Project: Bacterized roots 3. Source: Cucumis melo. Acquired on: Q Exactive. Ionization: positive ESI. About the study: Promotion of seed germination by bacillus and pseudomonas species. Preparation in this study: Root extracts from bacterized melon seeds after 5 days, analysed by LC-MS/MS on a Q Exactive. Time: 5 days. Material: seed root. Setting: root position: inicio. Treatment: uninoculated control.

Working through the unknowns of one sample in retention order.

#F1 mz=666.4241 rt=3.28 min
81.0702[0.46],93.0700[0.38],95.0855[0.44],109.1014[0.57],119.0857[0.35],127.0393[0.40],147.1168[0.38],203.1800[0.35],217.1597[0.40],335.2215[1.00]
Ion C36H60NO10+, likely [M+NH4]+ of C36H56O10; structure open. This scan alone may not settle the call. Confidence 0.85.
Annotated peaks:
m/z 335.2215 C20H31O4+
m/z 217.1597 C15H21O+
m/z 203.1800 C15H23+
m/z 147.1168 C11H15+
m/z 127.0393 C6H7O3+
m/z 119.0857 C9H11+
m/z 109.1014 C8H13+
m/z 95.0855 C7H11+
m/z 93.0700 C7H9+
m/z 81.0702 C6H9+

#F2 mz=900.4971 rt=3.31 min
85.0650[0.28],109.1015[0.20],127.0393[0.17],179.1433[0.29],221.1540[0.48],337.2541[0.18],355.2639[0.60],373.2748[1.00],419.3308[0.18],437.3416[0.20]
Ion C45H74NO17+, likely [M+NH4]+ of C45H70O17; structure open. Confidence 0.85.
Annotated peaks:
m/z 437.3416 C30H45O2+
m/z 419.3308 C30H43O+
m/z 373.2748 C24H37O3+
m/z 355.2639 C24H35O2+
m/z 337.2541 C24H33O+
m/z 221.1540 C14H21O2+
m/z 179.1433 C12H19O+
m/z 127.0393 C6H7O3+
m/z 109.1015 C8H13+
m/z 85.0650 C5H9O+

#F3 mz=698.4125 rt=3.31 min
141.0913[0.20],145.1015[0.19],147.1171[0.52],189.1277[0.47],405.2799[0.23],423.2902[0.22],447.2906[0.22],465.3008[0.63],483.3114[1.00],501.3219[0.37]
Ion formula C36H60NO12+; adduct and structure open. Confidence 0.99.
Annotated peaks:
m/z 501.3219 C30H45O6+
m/z 189.1277 C13H17O+
m/z 147.1171 C11H15+
m/z 145.1015 C11H13+
m/z 141.0913 C8H13O2+

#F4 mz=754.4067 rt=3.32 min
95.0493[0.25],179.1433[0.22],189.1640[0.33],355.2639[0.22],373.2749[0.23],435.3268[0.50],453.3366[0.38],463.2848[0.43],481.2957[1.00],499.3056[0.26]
Fragments with one fitting formula: 95.0493 C6H7O+. Formula: undetermined. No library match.

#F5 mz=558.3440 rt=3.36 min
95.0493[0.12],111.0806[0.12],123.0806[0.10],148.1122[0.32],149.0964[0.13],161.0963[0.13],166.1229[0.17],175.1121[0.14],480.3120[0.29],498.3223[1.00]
Likely CC(=O)OC(C)(C)C=CC(=O)C(C)(O)C1C(O)CC2(C)C3CC=C4C(CC(N)C(=O)C4(C)C)C3(C)C(=O)CC12C (C32H47NO7, [M+H]+). Class: Steroids and steroid derivatives. Confidence 0.71.
Structure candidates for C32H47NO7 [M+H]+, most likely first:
CC(=O)OC(C)(C)C=CC(=O)C(C)(O)C1C(O)CC2(C)C3CC=C4C(CC(N)C(=O)C4(C)C)C3(C)C(=O)CC12C 0.71
not listed 0.29
Annotated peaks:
m/z 498.3223 C30H44NO5+ (loss of C2H4O2)
m/z 480.3120 C30H42NO4+ (loss of C2H6O3)
m/z 175.1121 C12H15O+
m/z 166.1229 C10H16NO+
m/z 161.0963 C11H13O+
m/z 149.0964 C10H13O+
m/z 148.1122 C10H14N+
m/z 123.0806 C8H11O+
m/z 111.0806 C7H11O+
m/z 95.0493 C6H7O+

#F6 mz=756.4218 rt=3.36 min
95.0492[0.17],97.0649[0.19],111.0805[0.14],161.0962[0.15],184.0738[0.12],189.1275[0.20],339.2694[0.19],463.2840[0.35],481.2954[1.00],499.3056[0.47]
Ion C38H62NO14+, likely [M+NH4]+ of C38H58O14; structure open. Class: Steroids and steroid derivatives. Confidence 0.75.
Annotated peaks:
m/z 499.3056 C30H43O6+
m/z 339.2694 C24H35O+
m/z 189.1275 C13H17O+
m/z 184.0738 C9H12O4+•
m/z 161.0962 C11H13O+
m/z 111.0805 C7H11O+
m/z 97.0649 C6H9O+
m/z 95.0492 C6H7O+

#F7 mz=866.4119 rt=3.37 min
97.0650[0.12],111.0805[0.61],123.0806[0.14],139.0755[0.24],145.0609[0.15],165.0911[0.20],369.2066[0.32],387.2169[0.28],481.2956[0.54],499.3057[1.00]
Tentative composition C42H64N3O14S+. Confidence 0.61.
Structure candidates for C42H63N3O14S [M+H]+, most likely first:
CC(=O)OC(C)(C)C(CC(=O)C(C)(O)C1C(O)CC2(C)C3CC=C4C(CC(O)C(=O)C4(C)C)C3(C)C(=O)CC12C)SCC(NC(=O)CCC(N)C(=O)O)C(=O)NCC(=O)O (in silico) 0.15
not listed 0.85
Annotated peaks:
m/z 165.0911 C10H13O2+
m/z 145.0609 C5H9N2O3+
m/z 139.0755 C8H11O2+
m/z 123.0806 C8H11O+
m/z 111.0805 C7H11O+
m/z 97.0650 C6H9O+

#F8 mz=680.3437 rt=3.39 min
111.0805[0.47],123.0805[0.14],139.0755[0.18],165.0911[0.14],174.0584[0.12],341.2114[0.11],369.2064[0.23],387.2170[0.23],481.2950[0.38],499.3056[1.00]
Candidate ion formulas, none certain: C38H50NO10+ 0.52. Assuming C38H50NO10+: main product ions: 499.3056 C30H43O6+, 481.2950 C30H41O5+, 387.2170 C23H31O5+, 369.2064 C23H29O4+, 341.2114 C22H29O3+, 165.0911 C10H13O2+, 139.0755 C8H11O2+, 123.0805 C8H11O+, 111.0805 C7H11O+. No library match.
